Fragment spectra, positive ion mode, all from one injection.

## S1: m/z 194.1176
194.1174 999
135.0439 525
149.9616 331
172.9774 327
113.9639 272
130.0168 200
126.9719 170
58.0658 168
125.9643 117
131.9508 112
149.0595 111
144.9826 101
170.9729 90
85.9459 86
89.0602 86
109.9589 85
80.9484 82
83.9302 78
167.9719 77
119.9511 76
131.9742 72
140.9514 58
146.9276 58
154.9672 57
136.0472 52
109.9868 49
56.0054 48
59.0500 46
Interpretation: Composition C11H16NO2+; not identified further. This scan alone may not settle the call. Retention 2.8 min.

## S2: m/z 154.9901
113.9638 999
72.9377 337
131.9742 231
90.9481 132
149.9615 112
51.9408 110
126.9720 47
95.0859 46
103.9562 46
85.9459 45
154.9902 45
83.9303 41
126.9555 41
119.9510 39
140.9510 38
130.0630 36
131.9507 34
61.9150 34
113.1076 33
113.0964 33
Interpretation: Reads as inorganic or metal-containing ion. Retention 2.8 min.

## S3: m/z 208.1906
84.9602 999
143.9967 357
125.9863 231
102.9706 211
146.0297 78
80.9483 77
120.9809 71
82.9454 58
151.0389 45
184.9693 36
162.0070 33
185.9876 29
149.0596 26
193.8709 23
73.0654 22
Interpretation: Tentative composition C10H26NO3+. Another ion of the same compound would help confirm this. Much of the strong signal is not assigned to this ion. Retention 2.8 min.

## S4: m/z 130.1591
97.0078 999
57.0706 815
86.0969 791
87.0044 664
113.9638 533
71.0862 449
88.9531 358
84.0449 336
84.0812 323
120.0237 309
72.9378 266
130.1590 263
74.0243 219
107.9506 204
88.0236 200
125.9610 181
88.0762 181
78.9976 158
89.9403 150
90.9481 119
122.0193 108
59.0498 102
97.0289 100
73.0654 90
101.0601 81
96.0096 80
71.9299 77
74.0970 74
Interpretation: Composition C8H20N+; not identified further. Much of the strong signal is not assigned to this ion. Retention 2.8 min.

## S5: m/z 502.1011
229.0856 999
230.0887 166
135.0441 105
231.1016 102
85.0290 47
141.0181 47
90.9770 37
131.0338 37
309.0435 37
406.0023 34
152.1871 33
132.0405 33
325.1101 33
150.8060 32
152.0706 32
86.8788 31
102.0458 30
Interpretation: Tentative composition C20H24NO12S+. Retention 2.8 min.
Peak formulas, by exact mass: m/z 85.0290 C4H5O2+; m/z 135.0441 C8H7O2+; m/z 141.0181 C6H5O4+; m/z 229.0856 C14H13O3+; m/z 231.1016 C14H15O3+

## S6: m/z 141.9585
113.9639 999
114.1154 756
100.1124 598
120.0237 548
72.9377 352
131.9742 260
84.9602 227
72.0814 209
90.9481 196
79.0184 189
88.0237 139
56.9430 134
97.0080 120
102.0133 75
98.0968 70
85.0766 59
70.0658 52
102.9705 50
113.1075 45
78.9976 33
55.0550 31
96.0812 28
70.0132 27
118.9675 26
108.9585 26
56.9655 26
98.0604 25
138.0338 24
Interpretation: Likely iron adduct ion: FeC3H4NO2+. This scan alone may not settle the call. Retention 2.8 min.

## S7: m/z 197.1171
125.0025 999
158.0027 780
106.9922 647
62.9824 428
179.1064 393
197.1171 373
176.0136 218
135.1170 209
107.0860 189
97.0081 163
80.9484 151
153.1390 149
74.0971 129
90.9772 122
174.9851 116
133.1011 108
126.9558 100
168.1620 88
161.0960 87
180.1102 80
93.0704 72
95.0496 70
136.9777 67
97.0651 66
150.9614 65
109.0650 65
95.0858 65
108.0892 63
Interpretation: Composition C11H17O3+; not identified further. Much of the strong signal is not assigned to this ion. Retention 2.8 min.

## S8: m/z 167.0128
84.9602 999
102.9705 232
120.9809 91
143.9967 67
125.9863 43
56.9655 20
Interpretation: Reads as inorganic or metal-containing ion. Retention 2.8 min.

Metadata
Species: Homo sapiens
Acquired on: Q Exactive
Material: blood plasma
Title: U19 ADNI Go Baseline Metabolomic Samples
